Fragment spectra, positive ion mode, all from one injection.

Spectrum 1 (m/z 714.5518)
262.254 100
87.044 49 C4H7O2+
696.543 42 C40H74NO8+ (H2O lost)
534.487 42 C34H64NO3+
697.547 29 C40H75NO8+•
516.474 24
414.302 16
250.254 15 C17H32N+
535.491 12
517.479 11
-> Ion formula C40H76NO9+; adduct and structure open. Likely class: Sphingolipids. Confidence 1.00. Eluted at 514 s.

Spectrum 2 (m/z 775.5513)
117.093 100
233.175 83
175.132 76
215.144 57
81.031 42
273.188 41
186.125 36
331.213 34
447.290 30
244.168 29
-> No confident formula. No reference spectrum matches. Eluted at 515 s.

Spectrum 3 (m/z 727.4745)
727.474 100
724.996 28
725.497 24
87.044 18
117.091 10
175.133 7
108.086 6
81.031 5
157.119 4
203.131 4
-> Fragments with one fitting formula: 117.091 C6H13O2+, 87.044 C4H7O2+. No confident formula. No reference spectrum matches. Eluted at 514 s.

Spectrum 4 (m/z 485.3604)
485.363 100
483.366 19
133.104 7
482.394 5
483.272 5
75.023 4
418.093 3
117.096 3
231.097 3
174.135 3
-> Ion formula probably C29H50NaO4+. Another ion of the same compound would help confirm this. Eluted at 510 s.

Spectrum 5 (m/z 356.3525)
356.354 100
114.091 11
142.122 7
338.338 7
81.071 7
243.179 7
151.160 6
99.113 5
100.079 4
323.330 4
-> Ion formula C22H46NO2+; adduct and structure open. Eluted at 503 s.

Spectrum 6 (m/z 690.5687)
355.262 100 C24H35O2+
373.273 51 C24H37O3+
337.252 43
309.258 33 C23H33+
356.269 28
655.529 22 C42H71O5+ (H2O + NH3 lost)
245.154 20 C16H21O2+
227.143 13 C16H19O+
374.279 12
656.531 12
-> Ion formula probably C42H76NO6+. This scan alone may not settle the call. Confidence 0.85. Eluted at 518 s.

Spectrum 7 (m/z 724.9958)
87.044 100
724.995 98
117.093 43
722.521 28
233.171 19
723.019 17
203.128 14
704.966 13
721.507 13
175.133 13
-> Fragments with one fitting formula: 87.044 C4H7O2+. No confident formula. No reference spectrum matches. Eluted at 516 s.

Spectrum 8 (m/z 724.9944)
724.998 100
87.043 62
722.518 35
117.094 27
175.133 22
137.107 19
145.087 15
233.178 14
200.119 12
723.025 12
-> Fragments with one fitting formula: 137.107 C8H13N2+. No confident formula. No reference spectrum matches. Eluted at 515 s.

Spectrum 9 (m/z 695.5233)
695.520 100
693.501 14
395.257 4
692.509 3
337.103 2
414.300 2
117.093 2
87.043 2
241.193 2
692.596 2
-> Ion formula probably C42H72NaO6+. Another ion of the same compound would help confirm this. Eluted at 517 s.

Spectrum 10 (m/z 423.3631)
423.362 100 precursor
327.268 47 C23H35O+ (C7H12 lost)
219.176 23
121.100 20
161.134 18
339.269 18 C24H35O+ (C6H12 lost)
137.132 17 C10H17+
135.118 14
205.195 14 C15H25+
203.181 13
-> Likely formula C30H46O ([M+H]+, ion C30H47O+). Confidence 0.83. Eluted at 501 s.

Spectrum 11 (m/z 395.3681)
395.368 100 precursor
145.102 31 C11H13+
159.117 22 C12H15+
133.101 13 C10H13+
147.116 11
81.069 10
131.087 8
173.133 8 C13H17+
393.301 7
109.102 7 C8H13+
-> Ion formula probably C29H47+. Likely class: Steroids and steroid derivatives. Confidence 0.88. Eluted at 500 s.
Candidates, with the chance of each: Ikshusterol, CCC(CCC(C)C1CCC2C3C(O)C=C4CC(O)CCC4(C)C3CCC12C)C(C)C as [M+H-2H2O]+, p=19%; Stigmast-4-ene-3,6-diol, CCC(CCC(C)C1CCC2C3CC(O)C4=CC(O)CCC4(C)C3CCC12C)C(C)C as [M+H-2H2O]+, p=4%; CCC(CCC(C)C1CCC2C3C=CC4=CC=CCC4(C)C3CCC12C)C(C)C as [M+H]+, p=4%; other, p=73%

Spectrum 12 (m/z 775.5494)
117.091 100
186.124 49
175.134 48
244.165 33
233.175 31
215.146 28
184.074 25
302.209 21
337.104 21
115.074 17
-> Fragments with one fitting formula: 117.091 C6H13O2+. No confident formula. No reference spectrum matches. Eluted at 512 s.

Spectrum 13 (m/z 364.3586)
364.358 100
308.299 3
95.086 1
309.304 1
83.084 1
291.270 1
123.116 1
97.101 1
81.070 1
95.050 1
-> Ion formula probably C24H46NO+. This scan alone may not settle the call. Eluted at 518 s.

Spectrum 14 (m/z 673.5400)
357.278 100 C24H37O2+
355.264 82 C24H35O2+
373.273 64 C24H37O3+
671.485 46
358.281 30
374.276 25
337.250 25
309.258 24 C23H33+
263.234 20
356.266 19
-> Likely formula C42H72O6 ([M+H]+, ion C42H73O6+). Likely class: Steroids and steroid derivatives. Confidence 0.89. Eluted at 517 s.

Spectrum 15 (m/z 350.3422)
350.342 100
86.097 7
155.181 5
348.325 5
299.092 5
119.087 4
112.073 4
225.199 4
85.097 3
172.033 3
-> Ion formula probably C23H44NO+. Eluted at 507 s.

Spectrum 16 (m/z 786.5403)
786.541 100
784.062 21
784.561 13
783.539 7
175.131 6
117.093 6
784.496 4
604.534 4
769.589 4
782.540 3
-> Ion formula probably C46H77NO7P+. This scan alone may not settle the call. Eluted at 510 s.

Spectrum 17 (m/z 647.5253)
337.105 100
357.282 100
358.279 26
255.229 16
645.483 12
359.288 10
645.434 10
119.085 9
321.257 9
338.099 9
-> Fragments with one fitting formula: 119.085 C9H11+. No confident formula. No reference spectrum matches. Eluted at 505 s.

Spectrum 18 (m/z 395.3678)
395.368 100 precursor
145.101 16 C11H13+
159.117 13 C12H15+
133.101 9 C10H13+
81.069 8 C6H9+
147.117 6 C11H15+
173.133 5 C13H17+
255.213 4
241.196 3 C18H25+
199.149 3 C15H19+
-> Ion formula probably C29H47+. Likely class: Steroids and steroid derivatives. Confidence 0.88. Eluted at 502 s.
Candidates, with the chance of each: Ikshusterol, CCC(CCC(C)C1CCC2C3C(O)C=C4CC(O)CCC4(C)C3CCC12C)C(C)C as [M+H-2H2O]+, p=19%; Stigmast-4-ene-3,6-diol, CCC(CCC(C)C1CCC2C3CC(O)C4=CC(O)CCC4(C)C3CCC12C)C(C)C as [M+H-2H2O]+, p=4%; CCC(CCC(C)C1CCC2C3C=CC4=CC=CCC4(C)C3CCC12C)C(C)C as [M+H]+, p=4%; other, p=73%

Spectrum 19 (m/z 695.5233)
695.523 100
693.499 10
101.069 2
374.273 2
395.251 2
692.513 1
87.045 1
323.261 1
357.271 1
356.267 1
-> Ion formula C42H72NaO6+; adduct and structure open. Another ion of the same compound would help confirm this. Eluted at 519 s.

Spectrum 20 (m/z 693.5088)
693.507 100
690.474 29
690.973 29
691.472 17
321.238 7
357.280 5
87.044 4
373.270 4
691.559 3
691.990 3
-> Ion formula C42H70NaO6+; adduct and structure open. Another ion of the same compound would help confirm this. Eluted at 521 s.

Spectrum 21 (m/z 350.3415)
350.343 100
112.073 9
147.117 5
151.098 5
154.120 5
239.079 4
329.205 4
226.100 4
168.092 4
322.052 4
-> Fragments with one fitting formula: 147.117 C11H15+. No confident formula. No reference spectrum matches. Eluted at 521 s.

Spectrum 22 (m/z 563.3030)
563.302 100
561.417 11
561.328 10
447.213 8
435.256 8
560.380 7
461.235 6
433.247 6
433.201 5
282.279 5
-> No confident formula. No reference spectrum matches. Eluted at 512 s.

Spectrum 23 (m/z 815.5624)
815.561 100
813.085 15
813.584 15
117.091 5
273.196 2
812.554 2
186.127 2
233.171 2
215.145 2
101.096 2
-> Fragments with one fitting formula: 117.091 C6H13O2+, 101.096 C6H13O+. No confident formula. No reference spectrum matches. Eluted at 522 s.

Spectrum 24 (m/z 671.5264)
355.263 100 C24H35O2+
373.274 61 C24H37O3+
299.260 27
356.266 21
309.256 17
669.433 15
337.251 15
357.279 15 C24H37O2+
374.279 14
669.467 14
-> Ion formula C42H71O6+; adduct and structure open. This scan alone may not settle the call. Confidence 0.96. Eluted at 521 s.

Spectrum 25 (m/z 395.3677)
395.367 100 precursor
145.101 13 C11H13+
159.117 12 C12H15+
133.101 10 C10H13+
81.069 8 C6H9+
173.133 5 C13H17+
147.117 4 C11H15+
161.132 3
131.085 3 C10H11+
275.274 3 C20H35+
-> Ion formula probably C29H47+. Likely class: Steroids and steroid derivatives. Confidence 0.88. Eluted at 501 s.
Candidates, with the chance of each: Ikshusterol, CCC(CCC(C)C1CCC2C3C(O)C=C4CC(O)CCC4(C)C3CCC12C)C(C)C as [M+H-2H2O]+, p=19%; Stigmast-4-ene-3,6-diol, CCC(CCC(C)C1CCC2C3CC(O)C4=CC(O)CCC4(C)C3CCC12C)C(C)C as [M+H-2H2O]+, p=4%; CCC(CCC(C)C1CCC2C3C=CC4=CC=CCC4(C)C3CCC12C)C(C)C as [M+H]+, p=4%; other, p=73%

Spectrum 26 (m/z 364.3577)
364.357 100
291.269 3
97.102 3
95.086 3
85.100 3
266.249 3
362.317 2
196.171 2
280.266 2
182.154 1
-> Ion formula probably C24H46NO+. Eluted at 502 s.

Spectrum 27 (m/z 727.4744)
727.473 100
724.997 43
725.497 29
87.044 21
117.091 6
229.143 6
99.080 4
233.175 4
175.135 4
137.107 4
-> Fragments with one fitting formula: 117.091 C6H13O2+, 99.080 C6H11O+, 87.044 C4H7O2+. No confident formula. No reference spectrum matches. Eluted at 515 s.

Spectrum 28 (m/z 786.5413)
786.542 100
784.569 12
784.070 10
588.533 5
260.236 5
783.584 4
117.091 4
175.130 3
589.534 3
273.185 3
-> Ion formula probably C44H78NNaO7P+. Another ion of the same compound would help confirm this. Eluted at 514 s.

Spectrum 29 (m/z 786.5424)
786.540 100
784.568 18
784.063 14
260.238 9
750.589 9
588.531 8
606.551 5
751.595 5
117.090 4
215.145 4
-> Ion formula probably C46H77NO7P+. This scan alone may not settle the call. Eluted at 513 s.

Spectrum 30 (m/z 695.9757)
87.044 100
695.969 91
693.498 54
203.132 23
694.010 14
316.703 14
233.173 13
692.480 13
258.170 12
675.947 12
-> Fragments with one fitting formula: 87.044 C4H7O2+. No confident formula. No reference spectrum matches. Eluted at 507 s.

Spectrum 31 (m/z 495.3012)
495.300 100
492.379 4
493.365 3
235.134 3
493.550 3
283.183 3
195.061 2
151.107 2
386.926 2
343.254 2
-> Ion formula probably C29H45NaO3P+. Another ion of the same compound would help confirm this. Eluted at 501 s.

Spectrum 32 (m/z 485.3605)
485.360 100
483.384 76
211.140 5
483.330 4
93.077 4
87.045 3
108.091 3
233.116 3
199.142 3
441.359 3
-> Ion formula probably C29H50NaO4+. Another ion of the same compound would help confirm this. Eluted at 508 s.

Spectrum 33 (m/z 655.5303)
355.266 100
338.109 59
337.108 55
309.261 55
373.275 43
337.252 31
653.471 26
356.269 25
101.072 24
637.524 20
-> Ion formula C42H71O5+; adduct and structure open. Eluted at 519 s.

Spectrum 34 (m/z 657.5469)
357.278 100 C24H37O2+
283.264 23 C18H35O2+
358.283 22
149.133 5 C11H17+
284.266 5
243.212 4 C18H27+
-> Likely formula C42H72O5 ([M+H]+, ion C42H73O5+). Likely class: Steroids and steroid derivatives. Confidence 0.80. Eluted at 522 s.
Candidates for C42H72O5 [M+H]+, with the chance of each: CCCCCCCCC=CCCCCCCCC(=O)OC1CCC2(C)C(CCC3C2CC(O)C2(C)C(C(C)CCC(=O)O)CCC32)C1, p=30%; CCCCCCCCC=CCCCCCCCC(=O)OC1CCC2(C)C(C1)CC(O)C1C2CCC2(C)C(C(C)CCC(=O)O)CCC12 (in silico), p=7%; other, p=63%

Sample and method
Organism or sample type: Homo sapiens
Acquired on: maXis
Preparation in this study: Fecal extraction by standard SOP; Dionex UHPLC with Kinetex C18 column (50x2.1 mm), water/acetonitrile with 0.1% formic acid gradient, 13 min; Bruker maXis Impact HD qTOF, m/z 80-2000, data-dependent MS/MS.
Material: feces
Dataset: Danone fermentation study
Tags: fecal, fermentation, fermented foods
